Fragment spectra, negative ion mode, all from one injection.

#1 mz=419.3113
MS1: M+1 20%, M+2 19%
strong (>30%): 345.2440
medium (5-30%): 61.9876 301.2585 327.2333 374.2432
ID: Candidate ion formulas, none certain: C21H43N2O6- (score 0.25, explains 60%).

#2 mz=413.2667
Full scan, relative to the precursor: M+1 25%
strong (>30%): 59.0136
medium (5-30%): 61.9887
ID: Candidate ion formulas, none certain: C21H37N2O6- (score 0.21, explains 100%).

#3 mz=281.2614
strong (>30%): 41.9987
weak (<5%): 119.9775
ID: Candidate ion formulas, none certain: C17H33N2O- (score 0.12, explains 43%). The spectrum may be mixed.

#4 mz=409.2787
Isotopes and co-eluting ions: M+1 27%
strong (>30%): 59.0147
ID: Candidate ion formulas, none certain: C20H41O8- (score 0.73, explains 66%); C21H37N4O4- (score 0.16, explains 74%).

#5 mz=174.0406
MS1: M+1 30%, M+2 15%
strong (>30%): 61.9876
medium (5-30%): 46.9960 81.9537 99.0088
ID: No confident match or formula.

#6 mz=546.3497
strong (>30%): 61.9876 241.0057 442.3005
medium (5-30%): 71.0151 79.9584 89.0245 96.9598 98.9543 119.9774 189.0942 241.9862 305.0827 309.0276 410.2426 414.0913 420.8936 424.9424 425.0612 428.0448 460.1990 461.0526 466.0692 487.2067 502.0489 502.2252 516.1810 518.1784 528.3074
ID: Unknown.

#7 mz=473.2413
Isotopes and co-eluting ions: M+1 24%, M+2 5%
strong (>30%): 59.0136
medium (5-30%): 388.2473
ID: Candidate ion formulas, none certain: C21H37N4O6S- (score 0.16, explains 80%); C22H38N2O7P- (score 0.10, explains 81%).

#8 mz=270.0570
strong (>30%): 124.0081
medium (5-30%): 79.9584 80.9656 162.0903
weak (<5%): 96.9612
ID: Candidate ion formulas, none certain: C10H12N3O4S- (score 0.19, explains 100%).

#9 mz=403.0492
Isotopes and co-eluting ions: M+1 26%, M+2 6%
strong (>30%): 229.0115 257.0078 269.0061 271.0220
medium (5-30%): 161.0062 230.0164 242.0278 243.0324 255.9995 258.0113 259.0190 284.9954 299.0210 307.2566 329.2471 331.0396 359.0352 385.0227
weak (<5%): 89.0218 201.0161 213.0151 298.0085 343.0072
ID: No annotation.

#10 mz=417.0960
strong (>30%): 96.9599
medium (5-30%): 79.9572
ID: Candidate ion formulas, none certain: C16H21N2O9S- (score 0.35, explains 93%).

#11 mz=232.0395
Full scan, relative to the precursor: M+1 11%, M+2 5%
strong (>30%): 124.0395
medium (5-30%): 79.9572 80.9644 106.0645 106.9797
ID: Candidate ion formulas, none certain: C5H15NO5PS- (score 0.14, explains 90%).

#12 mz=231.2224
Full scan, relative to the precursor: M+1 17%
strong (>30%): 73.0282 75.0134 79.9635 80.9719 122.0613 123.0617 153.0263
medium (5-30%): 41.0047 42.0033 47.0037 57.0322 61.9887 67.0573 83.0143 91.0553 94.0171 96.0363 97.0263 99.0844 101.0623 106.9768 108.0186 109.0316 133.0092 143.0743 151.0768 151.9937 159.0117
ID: No confident match or formula.

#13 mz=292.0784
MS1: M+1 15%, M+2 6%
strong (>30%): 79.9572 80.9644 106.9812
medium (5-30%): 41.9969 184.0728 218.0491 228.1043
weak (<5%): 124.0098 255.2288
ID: Candidate ion formulas, none certain: C10H18N3O3S2- (score 0.14, explains 69%).

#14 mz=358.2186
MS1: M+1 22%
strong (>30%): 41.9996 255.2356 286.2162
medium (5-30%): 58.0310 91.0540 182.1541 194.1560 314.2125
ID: Candidate ion formulas, none certain: C18H32NO6- (score 0.22, explains 73%).

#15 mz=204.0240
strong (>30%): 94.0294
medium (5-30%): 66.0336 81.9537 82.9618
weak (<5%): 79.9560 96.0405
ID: Candidate ion formulas, none certain: C8H11ClNOS- (score 0.15, explains 56%).

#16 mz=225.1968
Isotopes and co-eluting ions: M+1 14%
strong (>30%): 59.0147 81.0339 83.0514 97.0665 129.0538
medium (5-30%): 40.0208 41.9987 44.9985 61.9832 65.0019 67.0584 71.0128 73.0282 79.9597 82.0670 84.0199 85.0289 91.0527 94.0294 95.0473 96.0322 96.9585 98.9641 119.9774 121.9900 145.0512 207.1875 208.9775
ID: Neutral losses: H2O to 207.1875.

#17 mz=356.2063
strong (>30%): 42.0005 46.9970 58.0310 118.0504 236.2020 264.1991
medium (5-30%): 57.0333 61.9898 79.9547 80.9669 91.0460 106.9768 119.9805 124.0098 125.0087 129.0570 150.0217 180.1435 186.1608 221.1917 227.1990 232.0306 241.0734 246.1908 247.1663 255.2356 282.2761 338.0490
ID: No annotation.

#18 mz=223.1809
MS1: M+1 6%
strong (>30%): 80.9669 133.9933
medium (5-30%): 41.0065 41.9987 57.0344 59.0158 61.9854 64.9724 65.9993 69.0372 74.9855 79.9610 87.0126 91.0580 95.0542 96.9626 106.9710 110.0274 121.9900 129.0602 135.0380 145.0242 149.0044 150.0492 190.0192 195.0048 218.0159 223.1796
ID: Unknown.

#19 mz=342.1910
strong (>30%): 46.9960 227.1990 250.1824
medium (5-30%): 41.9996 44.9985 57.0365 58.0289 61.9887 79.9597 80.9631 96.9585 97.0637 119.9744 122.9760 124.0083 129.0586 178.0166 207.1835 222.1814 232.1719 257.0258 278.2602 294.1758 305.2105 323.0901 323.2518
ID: No annotation.

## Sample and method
Species: Haliotis discus hannai
MS platform: ABI Sciex 5600 TripleTOF
Acclimation: 30 °C for 62 days
Material: hepatopancreas
Method: negative ion mode, HILIC
Treatment: 31 °C acute heat for 3 hours
Run details: chromatography: HILIC; Acquity UPLC BEH Amide (100 x 2.1mm, 1.7µm); heat exposure: group H exposure to 31°C for 3hours
Project: Metabolomics Adaptation of Juvenile Pacific Abalone Haliotis discus hannai to Heat Stress
